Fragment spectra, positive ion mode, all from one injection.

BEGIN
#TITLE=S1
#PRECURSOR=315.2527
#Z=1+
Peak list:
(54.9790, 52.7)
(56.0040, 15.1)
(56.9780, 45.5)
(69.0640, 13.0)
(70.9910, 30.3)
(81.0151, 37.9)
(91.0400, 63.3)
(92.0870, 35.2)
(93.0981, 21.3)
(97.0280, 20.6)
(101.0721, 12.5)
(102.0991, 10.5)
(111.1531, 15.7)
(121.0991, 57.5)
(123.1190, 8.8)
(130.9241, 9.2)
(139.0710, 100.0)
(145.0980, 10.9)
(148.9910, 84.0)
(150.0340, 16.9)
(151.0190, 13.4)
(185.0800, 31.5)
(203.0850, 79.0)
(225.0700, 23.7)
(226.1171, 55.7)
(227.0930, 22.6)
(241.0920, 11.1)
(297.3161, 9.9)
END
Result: Best ion formula, uncertain: C18H35O4+. This scan alone may not settle the call. Some main peaks are unassigned, so the spectrum may be mixed. Elutes at 4.0 min.

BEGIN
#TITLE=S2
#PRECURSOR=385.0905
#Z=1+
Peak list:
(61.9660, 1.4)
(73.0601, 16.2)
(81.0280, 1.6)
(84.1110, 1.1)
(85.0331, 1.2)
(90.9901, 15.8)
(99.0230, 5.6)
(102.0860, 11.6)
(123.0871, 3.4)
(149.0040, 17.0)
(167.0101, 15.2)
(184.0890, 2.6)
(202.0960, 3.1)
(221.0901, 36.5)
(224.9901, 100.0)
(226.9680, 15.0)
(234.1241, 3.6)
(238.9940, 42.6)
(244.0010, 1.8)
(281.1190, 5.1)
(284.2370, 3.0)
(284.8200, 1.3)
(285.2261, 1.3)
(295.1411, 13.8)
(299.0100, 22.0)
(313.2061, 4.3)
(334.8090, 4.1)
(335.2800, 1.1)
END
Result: Likely siloxane background ion. This scan alone may not settle the call. Confidence 0.93. Elutes at 4.0 min.

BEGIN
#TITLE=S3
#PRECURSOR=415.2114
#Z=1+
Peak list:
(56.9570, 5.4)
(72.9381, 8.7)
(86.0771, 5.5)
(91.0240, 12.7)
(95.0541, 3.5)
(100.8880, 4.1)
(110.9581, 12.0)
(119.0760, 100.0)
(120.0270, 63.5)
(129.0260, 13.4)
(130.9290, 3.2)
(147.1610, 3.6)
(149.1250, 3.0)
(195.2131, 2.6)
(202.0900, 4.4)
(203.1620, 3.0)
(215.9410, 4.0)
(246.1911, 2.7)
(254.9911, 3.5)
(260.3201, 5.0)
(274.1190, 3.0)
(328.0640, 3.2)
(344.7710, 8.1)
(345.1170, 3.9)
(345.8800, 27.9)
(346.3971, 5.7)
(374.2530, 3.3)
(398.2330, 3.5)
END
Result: The ion is C24H31O6+. This scan alone may not settle the call. Some main peaks are unassigned, so the spectrum may be mixed. Elutes at 4.0 min.

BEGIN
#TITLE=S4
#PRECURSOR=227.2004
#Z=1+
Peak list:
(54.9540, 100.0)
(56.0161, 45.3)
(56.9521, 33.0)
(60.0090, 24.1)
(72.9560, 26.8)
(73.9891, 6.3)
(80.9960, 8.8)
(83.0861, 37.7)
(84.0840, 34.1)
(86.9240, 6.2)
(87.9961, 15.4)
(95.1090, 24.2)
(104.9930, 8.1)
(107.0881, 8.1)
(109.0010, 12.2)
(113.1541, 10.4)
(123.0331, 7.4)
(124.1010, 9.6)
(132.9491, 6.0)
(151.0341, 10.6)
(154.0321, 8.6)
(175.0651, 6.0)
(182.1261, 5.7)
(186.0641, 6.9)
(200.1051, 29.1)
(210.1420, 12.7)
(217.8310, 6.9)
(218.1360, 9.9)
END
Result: Best ion formula, uncertain: C14H27O2+. Some main peaks are unassigned, so the spectrum may be mixed. Elutes at 4.0 min.

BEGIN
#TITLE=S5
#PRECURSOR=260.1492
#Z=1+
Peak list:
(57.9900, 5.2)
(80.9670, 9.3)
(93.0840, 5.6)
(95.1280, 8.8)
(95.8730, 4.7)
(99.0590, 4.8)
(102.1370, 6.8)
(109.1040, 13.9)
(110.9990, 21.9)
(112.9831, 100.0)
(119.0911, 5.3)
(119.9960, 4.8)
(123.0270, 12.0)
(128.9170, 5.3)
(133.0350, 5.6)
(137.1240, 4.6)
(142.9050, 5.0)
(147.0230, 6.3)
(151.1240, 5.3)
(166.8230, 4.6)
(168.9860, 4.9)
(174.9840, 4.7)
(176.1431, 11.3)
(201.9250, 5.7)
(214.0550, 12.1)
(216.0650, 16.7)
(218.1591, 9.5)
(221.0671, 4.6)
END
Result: Best ion formula, uncertain: C12H22NO5+. Some main peaks are unassigned, so the spectrum may be mixed. Elutes at 4.0 min.

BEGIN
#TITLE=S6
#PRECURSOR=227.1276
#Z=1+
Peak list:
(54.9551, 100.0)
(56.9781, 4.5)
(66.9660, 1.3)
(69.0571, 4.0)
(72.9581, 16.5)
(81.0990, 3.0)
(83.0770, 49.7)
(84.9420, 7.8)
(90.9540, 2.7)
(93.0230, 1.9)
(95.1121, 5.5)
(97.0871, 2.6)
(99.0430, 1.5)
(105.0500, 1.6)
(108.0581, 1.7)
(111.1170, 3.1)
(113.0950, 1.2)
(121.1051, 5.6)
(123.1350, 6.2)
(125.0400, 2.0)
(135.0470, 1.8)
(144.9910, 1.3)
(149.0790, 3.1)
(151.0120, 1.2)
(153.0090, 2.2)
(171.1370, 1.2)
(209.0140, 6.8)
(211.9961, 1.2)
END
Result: The ion is C12H19O4+. This scan alone may not settle the call. Some main peaks are unassigned, so the spectrum may be mixed. Elutes at 4.0 min.

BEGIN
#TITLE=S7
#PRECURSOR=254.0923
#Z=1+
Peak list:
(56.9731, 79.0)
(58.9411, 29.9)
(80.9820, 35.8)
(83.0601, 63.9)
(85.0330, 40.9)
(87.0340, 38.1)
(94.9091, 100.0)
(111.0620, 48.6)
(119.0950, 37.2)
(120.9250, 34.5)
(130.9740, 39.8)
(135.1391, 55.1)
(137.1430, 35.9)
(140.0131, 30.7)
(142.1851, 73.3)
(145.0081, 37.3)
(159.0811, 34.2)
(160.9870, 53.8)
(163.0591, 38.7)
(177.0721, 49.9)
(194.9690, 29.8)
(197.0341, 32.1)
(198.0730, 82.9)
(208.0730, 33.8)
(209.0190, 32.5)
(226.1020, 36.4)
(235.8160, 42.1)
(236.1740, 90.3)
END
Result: No confident match or formula. Elutes at 4.0 min.

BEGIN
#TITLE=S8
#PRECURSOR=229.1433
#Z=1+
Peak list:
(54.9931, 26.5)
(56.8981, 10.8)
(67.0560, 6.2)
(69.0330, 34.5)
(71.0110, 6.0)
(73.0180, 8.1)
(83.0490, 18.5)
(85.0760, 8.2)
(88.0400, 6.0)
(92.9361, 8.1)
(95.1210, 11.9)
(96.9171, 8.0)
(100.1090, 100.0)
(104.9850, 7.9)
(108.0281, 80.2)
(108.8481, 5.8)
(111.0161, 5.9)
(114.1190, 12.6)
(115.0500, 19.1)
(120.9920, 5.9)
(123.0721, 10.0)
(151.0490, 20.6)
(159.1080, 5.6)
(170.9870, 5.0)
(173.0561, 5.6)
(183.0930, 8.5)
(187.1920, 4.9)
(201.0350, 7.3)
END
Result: Unknown. Elutes at 4.0 min.

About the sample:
Sample origin: Homo sapiens
Mass spectrometer: Orbitrap Eclipse
Sample: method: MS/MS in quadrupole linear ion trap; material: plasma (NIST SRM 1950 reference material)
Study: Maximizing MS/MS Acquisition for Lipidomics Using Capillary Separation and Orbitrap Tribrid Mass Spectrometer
